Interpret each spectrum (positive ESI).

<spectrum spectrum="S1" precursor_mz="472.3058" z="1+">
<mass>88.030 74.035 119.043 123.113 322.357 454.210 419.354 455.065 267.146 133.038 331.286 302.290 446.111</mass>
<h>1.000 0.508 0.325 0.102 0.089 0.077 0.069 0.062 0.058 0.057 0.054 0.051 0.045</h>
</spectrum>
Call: Tentative composition C28H42NO5+. (p = 0.57). RT 760 s.
Peaks:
  88.030 C7H4+•

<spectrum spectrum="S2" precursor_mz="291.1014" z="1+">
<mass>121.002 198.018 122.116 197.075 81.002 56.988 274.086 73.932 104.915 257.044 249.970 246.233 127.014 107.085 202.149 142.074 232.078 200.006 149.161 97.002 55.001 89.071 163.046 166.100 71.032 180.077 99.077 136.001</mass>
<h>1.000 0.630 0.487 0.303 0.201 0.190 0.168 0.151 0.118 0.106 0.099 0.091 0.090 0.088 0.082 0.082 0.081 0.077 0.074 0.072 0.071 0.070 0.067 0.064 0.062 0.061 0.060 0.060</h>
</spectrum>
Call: Unassigned. RT 760 s.

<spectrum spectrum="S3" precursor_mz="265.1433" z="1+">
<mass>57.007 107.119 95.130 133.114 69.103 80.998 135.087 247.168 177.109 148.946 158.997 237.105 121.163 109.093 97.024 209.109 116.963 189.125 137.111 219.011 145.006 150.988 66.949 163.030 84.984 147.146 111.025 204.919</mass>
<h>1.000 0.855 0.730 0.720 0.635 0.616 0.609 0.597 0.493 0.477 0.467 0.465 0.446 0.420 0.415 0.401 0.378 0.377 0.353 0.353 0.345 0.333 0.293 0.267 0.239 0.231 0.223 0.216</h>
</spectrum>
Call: Tentative composition C15H21O4+. RT 760 s.

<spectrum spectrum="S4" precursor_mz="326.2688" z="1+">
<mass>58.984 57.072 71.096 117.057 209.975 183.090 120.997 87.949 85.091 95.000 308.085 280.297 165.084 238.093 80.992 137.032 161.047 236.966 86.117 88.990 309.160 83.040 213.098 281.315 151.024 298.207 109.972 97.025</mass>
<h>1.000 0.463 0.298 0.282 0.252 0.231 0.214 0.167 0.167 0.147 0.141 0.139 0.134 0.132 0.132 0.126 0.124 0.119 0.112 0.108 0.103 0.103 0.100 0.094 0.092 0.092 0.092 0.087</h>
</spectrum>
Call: Tentative composition C19H36NO3+. Much of the strong signal is not assigned to this ion. RT 760 s.

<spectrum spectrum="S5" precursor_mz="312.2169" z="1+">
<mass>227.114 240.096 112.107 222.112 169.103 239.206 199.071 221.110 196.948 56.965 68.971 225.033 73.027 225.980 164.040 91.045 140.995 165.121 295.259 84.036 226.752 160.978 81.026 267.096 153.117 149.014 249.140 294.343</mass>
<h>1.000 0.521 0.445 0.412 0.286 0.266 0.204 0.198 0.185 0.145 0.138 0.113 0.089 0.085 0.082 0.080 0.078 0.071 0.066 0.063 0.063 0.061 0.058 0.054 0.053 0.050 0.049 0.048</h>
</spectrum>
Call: Tentative composition C17H30NO4+. Much of the strong signal is not assigned to this ion. RT 760 s.

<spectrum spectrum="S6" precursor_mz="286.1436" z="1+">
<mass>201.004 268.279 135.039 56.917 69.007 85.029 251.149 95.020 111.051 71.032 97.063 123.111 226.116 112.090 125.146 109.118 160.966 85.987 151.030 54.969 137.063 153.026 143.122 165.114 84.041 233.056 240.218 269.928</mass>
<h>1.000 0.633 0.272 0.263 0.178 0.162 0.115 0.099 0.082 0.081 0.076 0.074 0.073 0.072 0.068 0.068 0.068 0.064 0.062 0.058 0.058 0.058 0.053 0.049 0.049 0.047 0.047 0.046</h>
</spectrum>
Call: Tentative composition C17H20NO3+. Much of the strong signal is not assigned to this ion. RT 760 s.

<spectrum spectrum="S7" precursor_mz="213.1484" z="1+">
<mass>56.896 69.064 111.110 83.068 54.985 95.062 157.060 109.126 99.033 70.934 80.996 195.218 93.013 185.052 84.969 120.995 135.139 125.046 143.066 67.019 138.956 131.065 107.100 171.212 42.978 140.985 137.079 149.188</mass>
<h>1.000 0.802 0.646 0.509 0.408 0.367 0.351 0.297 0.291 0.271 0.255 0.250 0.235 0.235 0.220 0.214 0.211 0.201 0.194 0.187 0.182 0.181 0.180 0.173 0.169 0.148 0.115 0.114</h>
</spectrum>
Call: No annotation. RT 761 s.

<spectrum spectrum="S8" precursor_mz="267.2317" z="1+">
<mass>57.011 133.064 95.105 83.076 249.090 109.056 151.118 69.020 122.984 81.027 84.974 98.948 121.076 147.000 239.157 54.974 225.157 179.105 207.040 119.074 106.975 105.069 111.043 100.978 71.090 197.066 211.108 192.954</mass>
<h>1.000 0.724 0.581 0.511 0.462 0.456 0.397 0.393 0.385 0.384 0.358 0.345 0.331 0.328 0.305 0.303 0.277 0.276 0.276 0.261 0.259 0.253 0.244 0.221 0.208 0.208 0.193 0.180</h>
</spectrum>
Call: Not annotated. RT 761 s.

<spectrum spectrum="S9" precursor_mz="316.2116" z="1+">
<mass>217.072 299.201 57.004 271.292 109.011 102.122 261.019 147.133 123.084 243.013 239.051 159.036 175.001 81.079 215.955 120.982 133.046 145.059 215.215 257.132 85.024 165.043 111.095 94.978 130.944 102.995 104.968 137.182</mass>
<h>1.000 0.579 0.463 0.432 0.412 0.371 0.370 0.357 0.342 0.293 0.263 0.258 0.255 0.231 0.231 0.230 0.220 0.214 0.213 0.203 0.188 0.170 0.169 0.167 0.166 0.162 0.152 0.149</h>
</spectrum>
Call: Ion formula C16H30NO5+; adduct and structure open. This scan alone may not settle the call. Much of the strong signal is not assigned to this ion. RT 761 s.

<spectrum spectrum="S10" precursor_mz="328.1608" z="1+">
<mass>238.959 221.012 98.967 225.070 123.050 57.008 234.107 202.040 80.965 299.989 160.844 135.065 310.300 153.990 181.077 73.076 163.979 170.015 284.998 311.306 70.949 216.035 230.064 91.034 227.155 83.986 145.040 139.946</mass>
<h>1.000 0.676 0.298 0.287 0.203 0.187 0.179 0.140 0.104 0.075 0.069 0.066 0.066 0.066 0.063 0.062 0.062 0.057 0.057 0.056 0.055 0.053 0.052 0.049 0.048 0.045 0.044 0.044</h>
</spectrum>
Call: No annotation. RT 761 s.

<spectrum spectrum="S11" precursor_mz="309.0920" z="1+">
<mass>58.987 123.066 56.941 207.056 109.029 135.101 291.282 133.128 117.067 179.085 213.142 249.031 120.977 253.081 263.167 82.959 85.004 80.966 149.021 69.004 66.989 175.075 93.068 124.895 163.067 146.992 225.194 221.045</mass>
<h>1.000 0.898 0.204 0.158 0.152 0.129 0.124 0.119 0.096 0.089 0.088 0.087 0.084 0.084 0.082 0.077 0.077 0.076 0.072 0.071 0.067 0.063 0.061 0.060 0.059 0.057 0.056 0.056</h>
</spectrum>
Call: Not annotated. RT 761 s.

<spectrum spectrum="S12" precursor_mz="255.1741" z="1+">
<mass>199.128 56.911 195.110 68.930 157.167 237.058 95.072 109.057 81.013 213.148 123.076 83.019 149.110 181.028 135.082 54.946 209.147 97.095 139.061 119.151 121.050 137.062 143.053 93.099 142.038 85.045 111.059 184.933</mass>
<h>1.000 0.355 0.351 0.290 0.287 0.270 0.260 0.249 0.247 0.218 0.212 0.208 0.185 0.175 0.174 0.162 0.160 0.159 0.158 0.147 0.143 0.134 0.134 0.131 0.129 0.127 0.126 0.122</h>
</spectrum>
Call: Unknown. RT 762 s.

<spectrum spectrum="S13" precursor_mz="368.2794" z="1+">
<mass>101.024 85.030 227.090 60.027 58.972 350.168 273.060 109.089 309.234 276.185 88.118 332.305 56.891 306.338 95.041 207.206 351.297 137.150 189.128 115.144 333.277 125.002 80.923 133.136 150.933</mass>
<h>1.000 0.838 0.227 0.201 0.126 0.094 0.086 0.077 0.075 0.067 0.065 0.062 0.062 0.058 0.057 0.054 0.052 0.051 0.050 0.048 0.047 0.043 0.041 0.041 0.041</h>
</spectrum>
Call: Tentative composition C21H38NO4+. RT 762 s.

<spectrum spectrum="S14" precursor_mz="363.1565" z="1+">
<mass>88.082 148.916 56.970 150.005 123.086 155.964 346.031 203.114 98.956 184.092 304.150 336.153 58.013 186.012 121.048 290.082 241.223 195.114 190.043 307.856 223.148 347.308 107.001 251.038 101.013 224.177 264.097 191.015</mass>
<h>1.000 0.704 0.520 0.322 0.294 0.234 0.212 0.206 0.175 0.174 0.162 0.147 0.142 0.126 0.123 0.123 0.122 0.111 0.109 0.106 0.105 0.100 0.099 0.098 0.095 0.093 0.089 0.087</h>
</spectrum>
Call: Tentative composition C21H24NaO4+. Another ion of the same compound would help confirm this. Much of the strong signal is not assigned to this ion. RT 762 s.

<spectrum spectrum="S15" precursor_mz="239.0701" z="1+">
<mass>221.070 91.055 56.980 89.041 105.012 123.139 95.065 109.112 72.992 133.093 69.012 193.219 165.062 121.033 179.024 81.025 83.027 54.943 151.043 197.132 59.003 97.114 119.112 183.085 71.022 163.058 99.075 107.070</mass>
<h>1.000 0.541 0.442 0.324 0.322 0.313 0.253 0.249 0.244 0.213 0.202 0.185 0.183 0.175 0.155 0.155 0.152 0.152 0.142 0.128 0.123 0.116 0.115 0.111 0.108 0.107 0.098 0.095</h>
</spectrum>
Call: No confident match or formula. RT 762 s.

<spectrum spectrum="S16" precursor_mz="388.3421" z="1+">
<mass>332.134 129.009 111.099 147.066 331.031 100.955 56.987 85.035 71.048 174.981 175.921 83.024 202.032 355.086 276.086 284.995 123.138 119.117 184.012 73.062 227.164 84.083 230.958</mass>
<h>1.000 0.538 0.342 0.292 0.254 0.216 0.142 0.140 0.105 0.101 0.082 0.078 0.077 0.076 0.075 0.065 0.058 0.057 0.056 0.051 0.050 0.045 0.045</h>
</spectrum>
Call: Tentative composition C22H46NO4+. Much of the strong signal is not assigned to this ion. RT 764 s.

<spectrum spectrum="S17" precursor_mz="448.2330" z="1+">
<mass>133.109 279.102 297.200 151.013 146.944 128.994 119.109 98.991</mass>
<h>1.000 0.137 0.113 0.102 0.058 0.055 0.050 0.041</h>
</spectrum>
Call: Ion formula C24H34NO7+; adduct and structure open. This scan alone may not settle the call. (p = 0.97). RT 764 s.

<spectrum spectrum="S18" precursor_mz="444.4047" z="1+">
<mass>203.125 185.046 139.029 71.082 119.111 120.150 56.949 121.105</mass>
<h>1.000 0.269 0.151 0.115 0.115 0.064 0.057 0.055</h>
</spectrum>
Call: C26H54NO4+; most likely C26H50O4 as [M+NH4]+. No structure assigned. Much of the strong signal is not assigned to this ion. RT 764 s.

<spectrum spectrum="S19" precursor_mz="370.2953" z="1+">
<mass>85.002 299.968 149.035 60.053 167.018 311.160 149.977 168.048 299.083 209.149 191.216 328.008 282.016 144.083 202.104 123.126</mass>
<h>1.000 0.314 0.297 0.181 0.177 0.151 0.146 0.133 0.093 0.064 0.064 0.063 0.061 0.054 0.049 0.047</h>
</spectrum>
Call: Ion formula C21H40NO4+; adduct and structure open. This scan alone may not settle the call. Much of the strong signal is not assigned to this ion. RT 764 s.

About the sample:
Organism or sample type: Homo sapiens
Mass spectrometer: Orbitrap Eclipse
Study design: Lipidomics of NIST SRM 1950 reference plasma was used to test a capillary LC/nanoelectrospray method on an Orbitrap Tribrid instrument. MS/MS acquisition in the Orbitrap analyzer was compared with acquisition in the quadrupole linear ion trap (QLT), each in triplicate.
Method: MS/MS in quadrupole linear ion trap
Material: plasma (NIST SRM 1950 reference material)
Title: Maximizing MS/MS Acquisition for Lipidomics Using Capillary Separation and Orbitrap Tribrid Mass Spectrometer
Keywords: lipidomics, nanoLC, tribrid instrument
